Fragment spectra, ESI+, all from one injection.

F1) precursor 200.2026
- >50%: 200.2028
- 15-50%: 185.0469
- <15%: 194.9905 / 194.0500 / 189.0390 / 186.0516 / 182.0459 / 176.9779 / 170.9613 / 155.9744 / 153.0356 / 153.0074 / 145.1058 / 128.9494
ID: Best ion formula, uncertain: C12H26NO+. A better scan would help confirm this. Elutes at 499 s.

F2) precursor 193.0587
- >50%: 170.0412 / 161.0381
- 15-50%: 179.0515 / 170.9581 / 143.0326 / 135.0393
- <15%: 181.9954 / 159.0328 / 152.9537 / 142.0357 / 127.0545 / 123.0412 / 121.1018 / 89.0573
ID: Formula: undetermined. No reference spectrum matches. Elutes at 284 s.

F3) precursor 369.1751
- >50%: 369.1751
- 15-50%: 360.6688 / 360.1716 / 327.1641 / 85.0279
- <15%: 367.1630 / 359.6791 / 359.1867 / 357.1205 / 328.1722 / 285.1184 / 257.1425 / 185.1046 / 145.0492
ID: Precursor loses C2H2O to 327.1641. Formula: undetermined. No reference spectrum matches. Elutes at 219 s.

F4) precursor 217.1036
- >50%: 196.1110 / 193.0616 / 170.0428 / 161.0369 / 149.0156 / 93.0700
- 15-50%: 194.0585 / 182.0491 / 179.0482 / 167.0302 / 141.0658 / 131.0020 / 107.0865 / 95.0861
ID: Low-mass fragments fit 107.0865 C8H11+, 93.0700 C7H9+. Formula: undetermined. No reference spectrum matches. Elutes at 495 s.

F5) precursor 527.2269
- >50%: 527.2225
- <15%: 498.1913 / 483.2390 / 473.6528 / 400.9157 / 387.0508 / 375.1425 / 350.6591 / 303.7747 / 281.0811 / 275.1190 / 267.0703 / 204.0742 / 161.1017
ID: Precursor loses CO2 to 483.2390. Best ion formula, uncertain: C27H36NaO9+. Another ion of the same compound would help confirm this. Elutes at 303 s.

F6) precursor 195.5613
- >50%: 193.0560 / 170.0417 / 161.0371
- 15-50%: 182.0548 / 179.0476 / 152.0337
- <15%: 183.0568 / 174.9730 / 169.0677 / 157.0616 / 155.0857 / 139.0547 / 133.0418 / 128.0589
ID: Formula: undetermined. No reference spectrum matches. Elutes at 372 s.

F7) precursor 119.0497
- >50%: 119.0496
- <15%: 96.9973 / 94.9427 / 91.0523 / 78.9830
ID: Best ion formula, uncertain: C8H7O+. Elutes at 177 s.

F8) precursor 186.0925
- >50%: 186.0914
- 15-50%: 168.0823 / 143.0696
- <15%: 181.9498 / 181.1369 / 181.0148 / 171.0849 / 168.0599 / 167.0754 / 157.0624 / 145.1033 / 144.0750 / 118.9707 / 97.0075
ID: Precursor loses H2O to 168.0823. Best ion formula, uncertain: C12H12NO+. Possibly formed in the source. Elutes at 272 s.

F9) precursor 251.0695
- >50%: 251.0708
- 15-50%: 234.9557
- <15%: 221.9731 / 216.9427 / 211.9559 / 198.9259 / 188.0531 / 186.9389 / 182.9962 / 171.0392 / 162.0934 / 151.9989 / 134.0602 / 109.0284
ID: Best ion formula, uncertain: C14H12NaO3+. Another ion of the same compound would help confirm this. Elutes at 30 s.

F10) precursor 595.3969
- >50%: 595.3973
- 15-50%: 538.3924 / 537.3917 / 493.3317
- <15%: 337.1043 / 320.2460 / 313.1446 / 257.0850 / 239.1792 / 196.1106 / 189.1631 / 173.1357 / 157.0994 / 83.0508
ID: Low-mass fragments fit 83.0508 C5H7O+. Formula: undetermined. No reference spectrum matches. Elutes at 522 s.

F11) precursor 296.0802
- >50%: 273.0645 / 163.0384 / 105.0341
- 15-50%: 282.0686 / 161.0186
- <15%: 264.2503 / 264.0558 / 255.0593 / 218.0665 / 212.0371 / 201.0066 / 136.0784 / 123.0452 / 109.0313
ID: Precursor loses CH4O to 264.0558. Formula: undetermined. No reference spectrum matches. Elutes at 99 s.

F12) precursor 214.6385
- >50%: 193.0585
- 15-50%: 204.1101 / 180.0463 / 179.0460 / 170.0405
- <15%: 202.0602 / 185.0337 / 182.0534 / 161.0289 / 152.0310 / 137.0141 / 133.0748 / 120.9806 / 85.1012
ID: Formula: undetermined. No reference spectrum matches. Elutes at 551 s.

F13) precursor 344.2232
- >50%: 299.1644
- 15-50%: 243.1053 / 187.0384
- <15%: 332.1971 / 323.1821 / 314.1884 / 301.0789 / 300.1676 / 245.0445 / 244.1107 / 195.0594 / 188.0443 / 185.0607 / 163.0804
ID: Precursor loses C2H7N to 299.1644. Best ion formula, uncertain: C21H30NO3+. A better scan would help confirm this. Elutes at 437 s.

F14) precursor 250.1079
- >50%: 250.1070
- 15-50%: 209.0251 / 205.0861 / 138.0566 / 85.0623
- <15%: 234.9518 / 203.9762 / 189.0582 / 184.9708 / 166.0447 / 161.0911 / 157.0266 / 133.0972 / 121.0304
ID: Precursor loses CH3NO to 205.0861. Formula: undetermined. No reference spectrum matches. Elutes at 223 s.

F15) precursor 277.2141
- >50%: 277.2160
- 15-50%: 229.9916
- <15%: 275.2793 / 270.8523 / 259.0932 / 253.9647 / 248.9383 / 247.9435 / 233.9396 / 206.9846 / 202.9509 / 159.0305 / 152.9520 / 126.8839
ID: The ion is C16H30NaO2+. Another ion of the same compound would help confirm this. Elutes at 553 s.

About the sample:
Source: Citrus sinensis
Mass spectrometer: maXis 4G
Preparation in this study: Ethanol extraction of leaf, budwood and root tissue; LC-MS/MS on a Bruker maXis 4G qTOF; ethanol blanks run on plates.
Extract: ethanol
Material: Roots
Disease rating: 1
Genotype: rootstock Swingle
Setting: orchard grove
Strain: Hamlin scion
Title: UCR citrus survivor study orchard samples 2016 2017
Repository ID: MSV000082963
